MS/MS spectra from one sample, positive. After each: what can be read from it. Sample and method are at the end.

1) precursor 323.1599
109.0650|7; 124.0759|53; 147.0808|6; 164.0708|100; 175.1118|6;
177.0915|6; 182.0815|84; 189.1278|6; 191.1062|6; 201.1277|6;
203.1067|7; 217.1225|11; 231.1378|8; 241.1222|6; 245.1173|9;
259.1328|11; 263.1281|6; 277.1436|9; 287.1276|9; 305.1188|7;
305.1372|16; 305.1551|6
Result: Best ion formula, uncertain: C16H23N2O5+. Estimated probability 0.57. It comes off at 13.3 min.
Annotated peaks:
  m/z 263.1281 C15H19O4+ (loss of CH4N2O)
  m/z 245.1173 C15H17O3+ (loss of CH6N2O2)
  m/z 231.1378 C15H19O2+ (loss of CH4N2O3)
  m/z 217.1225 C14H17O2+ (loss of C2H6N2O3)
  m/z 203.1067 C13H15O2+ (loss of C3H8N2O3)
  m/z 201.1277 C14H17O+ (loss of C2H6N2O4)
  m/z 191.1062 C12H15O2+ (loss of C4H8N2O3)
  m/z 189.1278 C13H17O+ (loss of C3H6N2O4)
  m/z 182.0815 C9H12NO3+ (loss of C7H11NO2)
  m/z 177.0915 C11H13O2+ (loss of C5H10N2O3)
  m/z 175.1118 C12H15O+ (loss of C4H8N2O4)
  m/z 164.0708 C9H10NO2+ (loss of C7H13NO3)
  m/z 147.0808 C10H11O+ (loss of C6H12N2O4)
  m/z 124.0759 C7H10NO+ (loss of C9H13NO4)
  m/z 109.0650 C7H9O+

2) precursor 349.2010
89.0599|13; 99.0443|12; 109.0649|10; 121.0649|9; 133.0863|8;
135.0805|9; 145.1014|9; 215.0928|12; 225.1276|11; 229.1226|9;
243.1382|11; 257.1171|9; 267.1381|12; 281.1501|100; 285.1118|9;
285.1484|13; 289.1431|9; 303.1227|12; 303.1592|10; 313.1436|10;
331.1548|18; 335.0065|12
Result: Composition C20H29O5+; not identified further. It comes off at 13.3 min.

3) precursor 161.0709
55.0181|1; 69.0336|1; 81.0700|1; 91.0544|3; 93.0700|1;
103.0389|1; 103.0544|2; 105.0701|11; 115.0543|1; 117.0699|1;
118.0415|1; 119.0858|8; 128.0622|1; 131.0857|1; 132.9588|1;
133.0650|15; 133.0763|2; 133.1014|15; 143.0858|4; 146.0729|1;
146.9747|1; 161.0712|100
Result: Likely formula C9H8N2O ([M+H]+, ion C9H9N2O+). It comes off at 13.4 min.

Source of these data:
Mass spectrometer: Q Exactive HF
Run details: setting: river, Luxembourg monitoring; method: LC-HRMS Q Exactive HF, positive mode; material: river surface water; extract: solid-phase extraction (HLB disk), acetonitrile/water 10:90
Data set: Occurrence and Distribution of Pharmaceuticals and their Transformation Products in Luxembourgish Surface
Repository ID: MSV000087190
